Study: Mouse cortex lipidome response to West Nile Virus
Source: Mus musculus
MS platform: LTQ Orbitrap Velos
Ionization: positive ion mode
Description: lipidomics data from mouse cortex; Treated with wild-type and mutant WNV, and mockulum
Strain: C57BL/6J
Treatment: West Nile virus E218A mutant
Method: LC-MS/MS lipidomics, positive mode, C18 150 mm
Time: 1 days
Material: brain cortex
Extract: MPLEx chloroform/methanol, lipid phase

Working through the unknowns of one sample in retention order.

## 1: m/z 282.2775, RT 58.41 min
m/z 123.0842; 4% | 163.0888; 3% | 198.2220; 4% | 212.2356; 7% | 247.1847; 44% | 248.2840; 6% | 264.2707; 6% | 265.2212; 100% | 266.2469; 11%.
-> Ion formula probably C18H36NO+. Much of the strong signal is not assigned to this ion.

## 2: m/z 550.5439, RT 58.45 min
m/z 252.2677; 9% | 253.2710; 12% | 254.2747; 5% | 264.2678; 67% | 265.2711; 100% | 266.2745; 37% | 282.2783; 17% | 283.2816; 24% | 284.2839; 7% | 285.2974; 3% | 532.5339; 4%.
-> Ion formula C36H70NO2+; adduct and structure open. What was isolated is the M+2 isotope of that ion.

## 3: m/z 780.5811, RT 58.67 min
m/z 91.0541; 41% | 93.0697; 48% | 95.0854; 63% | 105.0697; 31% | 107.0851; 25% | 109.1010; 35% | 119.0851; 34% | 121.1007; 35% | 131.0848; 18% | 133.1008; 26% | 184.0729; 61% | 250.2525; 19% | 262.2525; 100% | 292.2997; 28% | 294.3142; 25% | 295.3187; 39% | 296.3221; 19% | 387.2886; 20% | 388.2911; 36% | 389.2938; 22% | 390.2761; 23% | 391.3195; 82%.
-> Small ions: 133.1008 C10H13+, 131.0848 C10H11+, 121.1007 C9H13+, 119.0851 C9H11+, 109.1010 C8H13+, 107.0851 C8H11+, 105.0697 C8H9+, 95.0854 C7H11+, 93.0697 C7H9+, 91.0541 C7H7+.

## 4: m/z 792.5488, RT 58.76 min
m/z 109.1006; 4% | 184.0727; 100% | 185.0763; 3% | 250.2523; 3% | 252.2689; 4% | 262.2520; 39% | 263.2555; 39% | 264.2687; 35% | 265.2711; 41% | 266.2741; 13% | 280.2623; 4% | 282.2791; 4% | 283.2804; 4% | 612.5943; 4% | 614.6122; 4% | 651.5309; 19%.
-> Ion formula probably C45H79NO8P+.
Peaks: 280.2623 C18H34NO+; 264.2687 C18H34N+; 262.2520 C18H32N+; 252.2689 C17H34N+; 184.0727 C5H15NO4P+

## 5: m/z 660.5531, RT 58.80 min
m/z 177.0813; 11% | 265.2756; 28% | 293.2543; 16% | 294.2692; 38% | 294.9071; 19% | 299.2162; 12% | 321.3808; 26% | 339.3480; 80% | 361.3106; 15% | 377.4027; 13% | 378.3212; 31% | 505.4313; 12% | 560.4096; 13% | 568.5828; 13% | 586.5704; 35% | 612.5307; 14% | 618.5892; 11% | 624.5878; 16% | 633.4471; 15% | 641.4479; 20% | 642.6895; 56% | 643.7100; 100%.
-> Ion formula C41H74NO5+; adduct and structure open. A better scan would help confirm this.

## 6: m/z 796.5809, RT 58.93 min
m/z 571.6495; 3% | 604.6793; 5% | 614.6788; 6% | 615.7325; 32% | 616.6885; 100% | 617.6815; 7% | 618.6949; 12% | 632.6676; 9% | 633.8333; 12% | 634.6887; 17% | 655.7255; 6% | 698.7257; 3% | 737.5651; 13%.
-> Ion formula C45H83NO8P+; adduct and structure open. A better scan would help confirm this. Much of the strong signal is not assigned to this ion.

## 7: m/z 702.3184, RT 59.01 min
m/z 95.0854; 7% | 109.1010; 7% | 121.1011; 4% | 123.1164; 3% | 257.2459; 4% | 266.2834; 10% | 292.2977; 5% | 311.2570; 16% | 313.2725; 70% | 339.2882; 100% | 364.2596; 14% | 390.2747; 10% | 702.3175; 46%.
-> Small ions: 109.1010 C8H13+, 95.0854 C7H11+.

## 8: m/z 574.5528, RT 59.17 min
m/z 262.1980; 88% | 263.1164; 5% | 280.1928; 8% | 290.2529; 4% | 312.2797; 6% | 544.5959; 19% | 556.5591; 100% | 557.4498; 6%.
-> Ion formula probably C38H72NO2+. A better scan would help confirm this. Much of the strong signal is not assigned to this ion.

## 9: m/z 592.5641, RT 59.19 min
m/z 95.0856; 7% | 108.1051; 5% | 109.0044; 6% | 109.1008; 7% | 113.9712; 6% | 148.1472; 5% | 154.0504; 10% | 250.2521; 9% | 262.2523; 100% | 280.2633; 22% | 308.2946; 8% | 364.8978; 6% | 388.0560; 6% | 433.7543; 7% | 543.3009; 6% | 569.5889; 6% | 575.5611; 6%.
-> A weak lead: Cer 38:2;O2, C38H73NO3, [M+H]+.
Peaks: 308.2946 C20H38NO+; 280.2633 C18H34NO+; 262.2523 C18H32N+; 250.2521 C17H32N+; 109.1008 C8H13+; 95.0856 C7H11+

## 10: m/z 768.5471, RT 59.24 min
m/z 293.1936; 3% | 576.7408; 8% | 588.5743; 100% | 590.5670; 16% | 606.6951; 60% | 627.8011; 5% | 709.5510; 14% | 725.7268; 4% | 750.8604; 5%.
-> Lipid PE 36:1 (C41H80NO8P, [M+Na]+); chains and positions are not fixed. A better scan would help confirm this.
Peaks: 709.5510 C40H79NaO6P+

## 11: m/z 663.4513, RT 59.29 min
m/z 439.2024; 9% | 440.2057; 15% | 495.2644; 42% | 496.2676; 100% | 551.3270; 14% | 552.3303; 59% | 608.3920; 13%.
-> Likely Tris(2,4-di-tert-butylphenyl)phosphate, CC(C)(C)c1ccc(OP(=O)(Oc2ccc(C(C)(C)C)cc2C(C)(C)C)Oc2ccc(C(C)(C)C)cc2C(C)(C)C)c(C(C)(C)C)c1 (C42H63O4P, [M+H]+). Much of the strong signal is not assigned to this ion.

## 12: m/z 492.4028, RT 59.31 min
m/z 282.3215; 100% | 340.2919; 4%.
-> Ion formula probably C30H54NO4+. A better scan would help confirm this. Much of the strong signal is not assigned to this ion.

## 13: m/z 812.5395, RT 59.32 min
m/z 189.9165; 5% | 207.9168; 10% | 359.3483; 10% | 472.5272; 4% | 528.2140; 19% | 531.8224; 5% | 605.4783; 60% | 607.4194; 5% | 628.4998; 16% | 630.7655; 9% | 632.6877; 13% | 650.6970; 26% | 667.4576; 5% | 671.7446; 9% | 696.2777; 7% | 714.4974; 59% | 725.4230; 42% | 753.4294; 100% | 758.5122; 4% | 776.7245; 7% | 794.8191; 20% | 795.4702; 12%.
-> Ion formula probably C44H79NO10P+.

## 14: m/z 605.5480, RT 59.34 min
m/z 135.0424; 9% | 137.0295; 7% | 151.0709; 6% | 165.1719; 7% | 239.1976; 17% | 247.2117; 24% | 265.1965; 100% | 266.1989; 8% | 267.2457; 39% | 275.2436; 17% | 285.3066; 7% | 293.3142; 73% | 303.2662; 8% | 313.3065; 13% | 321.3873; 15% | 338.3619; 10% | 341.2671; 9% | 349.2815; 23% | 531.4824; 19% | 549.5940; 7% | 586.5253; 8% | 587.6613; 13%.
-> Ion formula C39H73O4+; adduct and structure open. A better scan would help confirm this.

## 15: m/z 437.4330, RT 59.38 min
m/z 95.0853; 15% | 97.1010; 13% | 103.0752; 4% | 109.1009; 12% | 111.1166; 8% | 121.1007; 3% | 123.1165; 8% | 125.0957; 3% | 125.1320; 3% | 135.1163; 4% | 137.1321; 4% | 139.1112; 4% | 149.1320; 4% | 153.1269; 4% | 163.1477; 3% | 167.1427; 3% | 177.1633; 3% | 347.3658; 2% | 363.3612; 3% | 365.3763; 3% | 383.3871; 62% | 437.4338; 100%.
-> Ion formula probably C29H57O2+. This ion alone may not settle the call.
Peaks: 437.4338 precursor; 383.3871 C25H51O2+; 365.3763 C25H49O+; 363.3612 C25H47O+; 177.1633 C13H21+; 167.1427 C11H19O+; 163.1477 C12H19+; 153.1269 C10H17O+; 149.1320 C11H17+; 139.1112 C9H15O+; 137.1321 C10H17+; 135.1163 C10H15+; 125.1320 C9H17+; 125.0957 C8H13O+; 123.1165 C9H15+; 121.1007 C9H13+; 111.1166 C8H15+; 109.1009 C8H13+; 103.0752 C5H11O2+; 97.1010 C7H13+; 95.0853 C7H11+

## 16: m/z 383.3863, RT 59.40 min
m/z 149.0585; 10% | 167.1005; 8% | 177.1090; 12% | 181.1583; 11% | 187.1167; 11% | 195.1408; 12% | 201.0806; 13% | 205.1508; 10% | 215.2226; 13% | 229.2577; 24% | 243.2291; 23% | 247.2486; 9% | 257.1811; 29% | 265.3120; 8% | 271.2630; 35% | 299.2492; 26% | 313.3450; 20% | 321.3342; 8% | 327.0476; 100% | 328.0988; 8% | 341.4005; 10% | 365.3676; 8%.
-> Ion formula probably C25H51O2+. Much of the strong signal is not assigned to this ion.

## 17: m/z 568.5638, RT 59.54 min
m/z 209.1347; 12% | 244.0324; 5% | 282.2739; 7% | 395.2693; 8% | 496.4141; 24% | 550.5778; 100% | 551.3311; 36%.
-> Ion formula probably C36H74NO3+.

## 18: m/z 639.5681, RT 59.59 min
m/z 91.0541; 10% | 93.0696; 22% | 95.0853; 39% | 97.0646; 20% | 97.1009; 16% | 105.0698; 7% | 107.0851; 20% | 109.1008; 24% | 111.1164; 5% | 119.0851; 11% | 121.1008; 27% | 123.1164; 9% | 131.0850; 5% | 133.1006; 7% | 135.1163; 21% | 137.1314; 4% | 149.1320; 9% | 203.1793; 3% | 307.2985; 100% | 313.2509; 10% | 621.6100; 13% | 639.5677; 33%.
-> Ion formula probably C43H75O3+.
Peaks: 639.5677 precursor; 313.2509 C22H33O+; 307.2985 C21H39O+; 149.1320 C11H17+; 135.1163 C10H15+; 133.1006 C10H13+; 131.0850 C10H11+; 123.1164 C9H15+; 121.1008 C9H13+; 119.0851 C9H11+; 111.1164 C8H15+; 109.1008 C8H13+; 107.0851 C8H11+; 105.0698 C8H9+; 97.1009 C7H13+; 97.0646 C6H9O+; 95.0853 C7H11+; 93.0696 C7H9+; 91.0541 C7H7+

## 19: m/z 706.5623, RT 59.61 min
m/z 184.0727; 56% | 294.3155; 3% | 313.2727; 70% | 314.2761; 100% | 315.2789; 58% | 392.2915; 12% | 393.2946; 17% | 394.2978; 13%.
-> Ion formula probably C39H79NO7P+. What was isolated is the M+2 isotope of that ion.

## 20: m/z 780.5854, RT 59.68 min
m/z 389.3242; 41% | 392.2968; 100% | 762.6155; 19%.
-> Ion formula probably C45H83NO7P+.

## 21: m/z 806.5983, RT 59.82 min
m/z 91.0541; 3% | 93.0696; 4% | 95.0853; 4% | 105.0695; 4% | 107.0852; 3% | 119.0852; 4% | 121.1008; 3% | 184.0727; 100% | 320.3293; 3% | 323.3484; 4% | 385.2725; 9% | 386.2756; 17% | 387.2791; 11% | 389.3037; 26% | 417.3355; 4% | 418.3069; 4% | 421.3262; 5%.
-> Ion formula probably C47H85NO7P+.
Peaks: 418.3069 C22H45NO4P+; 417.3355 C27H45O3+; 389.3037 C25H41O3+; 184.0727 C5H15NO4P+; 95.0853 C7H11+; 93.0696 C7H9+

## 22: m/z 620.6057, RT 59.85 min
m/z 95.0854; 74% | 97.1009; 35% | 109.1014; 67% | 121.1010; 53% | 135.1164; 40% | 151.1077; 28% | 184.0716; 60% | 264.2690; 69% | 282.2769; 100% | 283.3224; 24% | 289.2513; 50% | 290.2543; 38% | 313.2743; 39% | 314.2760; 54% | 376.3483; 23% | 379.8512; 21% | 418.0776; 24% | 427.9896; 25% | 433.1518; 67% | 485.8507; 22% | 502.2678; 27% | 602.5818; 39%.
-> Small ions: 135.1164 C10H15+, 121.1010 C9H13+, 109.1014 C8H13+, 97.1009 C7H13+, 95.0854 C7H11+.
